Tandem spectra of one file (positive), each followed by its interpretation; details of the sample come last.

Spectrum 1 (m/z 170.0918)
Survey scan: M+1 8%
strong (>30%): 170.0923 [precursor] 124.0869 [C6H10N3+ loss of CH2O2]
medium (5-30%): 109.0762 [C6H9N2+ loss of CH3NO2]
-> [M+H]+ of C7H11N3O2, probably 1-Methyl-L-histidine, Cn1cnc(CC(N)C(=O)O)c1. Likely class: Carboxylic acids and derivatives. Estimated probability 0.79. Eluted at 379 s. Collision energy 35.
Possible structures for C7H11N3O2 [M+H]+ (probability): 1-Methyl-L-histidine, Cn1cnc(CC(N)C(=O)O)c1, p=79%; 3-methylhistidine, Cn1cncc1CC(N)C(=O)O, p=4%; other, p=17%

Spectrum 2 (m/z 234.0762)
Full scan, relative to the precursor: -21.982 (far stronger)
strong (>30%): 234.0760 [precursor] 144.9927 [C3H6NaO3S+ loss of C4H11NO]
medium (5-30%): 217.1065 173.0806 155.0701 112.0733 [C4H11NNaO+ loss of C3H6O3S]
weak (<5%): 163.0036 [C3H8NaO4S+ loss of C4H9N]
-> [M+Na]+ of C7H17NO4S; best candidate, uncertain: C[N+](C)(CCO)CCCS(=O)(=O)[O-]. Likely class: Organic sulfonic acids and derivatives. Estimated probability 0.58. Eluted at 383 s. Collision energy 35.
Possible structures for C7H17NO4S [M+Na]+ (probability): C[N+](C)(CCO)CCCS(=O)(=O)[O-], p=58%; other, p=42%

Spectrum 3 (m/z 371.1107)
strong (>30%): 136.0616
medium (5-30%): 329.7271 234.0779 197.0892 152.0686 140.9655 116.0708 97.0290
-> Low-mass fragments fit 136.0616 C5H6N5+, 116.0708 C5H10NO2+, 97.0290 C5H5O2+. Formula: undetermined. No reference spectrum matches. Eluted at 374 s. Collision energy 35.

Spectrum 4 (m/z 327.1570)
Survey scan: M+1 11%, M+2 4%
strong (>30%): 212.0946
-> Ranked ion formulas (unconfirmed): C12H27N2O6S+ (score 0.79, explains 92%). If right, neutral C12H26N2O6S, [M+H]+. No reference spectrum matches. Eluted at 377 s. Collision energy 35.

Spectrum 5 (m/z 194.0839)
strong (>30%): 194.0842 [precursor] 72.0813 [C4H10N+ loss of C3H6O3S]
medium (5-30%): 147.0799 141.0213 135.0435 123.0110 [C3H7O3S+ loss of C4H9N] 87.0445 [C4H7O2+ loss of C3H9NOS] 70.0656 [C4H8N+ loss of C3H8O3S]
weak (<5%): 71.0735
-> Best ion formula, uncertain: C7H16NO3S+. Estimated probability 0.77. Eluted at 364 s. Collision energy 35.

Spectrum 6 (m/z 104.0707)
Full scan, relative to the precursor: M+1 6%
strong (>30%): 104.0708 [precursor] 86.0605 [C4H8NO+ loss of H2O] 58.0658 [C3H8N+ loss of CH2O2]
medium (5-30%): 57.0345 [C3H5O+ loss of CH5NO]
weak (<5%): 75.0448 [C3H7O2+ loss of CH3N]
-> [M+H]+ of C4H9NO2, probably 3-aminoisobutanoic acid, CC(CN)C(=O)O. Estimated probability 0.70. Eluted at 370 s. Collision energy 35.
Possible structures for C4H9NO2 [M+H]+ (probability): 3-aminoisobutanoic acid, CC(CN)C(=O)O, p=70%; other, p=30%

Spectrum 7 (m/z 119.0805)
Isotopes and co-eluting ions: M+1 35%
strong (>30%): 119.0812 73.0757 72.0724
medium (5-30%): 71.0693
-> Precursor loses CH2O2 to 73.0757. Low-mass fragments fit 73.0757 C3H9N2+. Formula: undetermined. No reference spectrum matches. Eluted at 377 s. Collision energy 35.

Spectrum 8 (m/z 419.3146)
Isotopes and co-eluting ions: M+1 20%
strong (>30%): 149.0231 [C8H5O3+] 71.0860 [C5H11+]
medium (5-30%): 307.3363 241.1975 116.0709 85.1018 [C6H13+] 57.0707 [C4H9+]
-> Likely formula C26H42O4 ([M+H]+, ion C26H43O4+). Likely class: Benzene and substituted derivatives. Estimated probability 0.98. Eluted at 373 s. Collision energy 40.
Possible structures for C26H42O4 [M+H]+ (probability): Diisononyl phthalate, CC(C)CCCCCCOC(=O)c1ccccc1C(=O)OCCCCCCC(C)C, p=30%; Bis(3,5,5-trimethylhexyl) phthalate, CC(CCOC(=O)c1ccccc1C(=O)OCCC(C)CC(C)(C)C)CC(C)(C)C, p=5%; bis(2,4-dimethylheptyl) benzene-1,2-dicarboxylate, CCCC(C)CC(C)COC(=O)c1ccccc1C(=O)OCC(C)CC(C)CCC, p=3%; other, p=62%

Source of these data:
Organism or sample type: Mus musculus
Mass spectrometer: Thermo Q Exactive Orbitrap
Genotype: wild type dam
Health: normal pregnancy (euglycemic)
Treatment: 13C-glucose infusion of dam for 3 hours
Time: embryonic day 15
Material: fetal brain
Sample: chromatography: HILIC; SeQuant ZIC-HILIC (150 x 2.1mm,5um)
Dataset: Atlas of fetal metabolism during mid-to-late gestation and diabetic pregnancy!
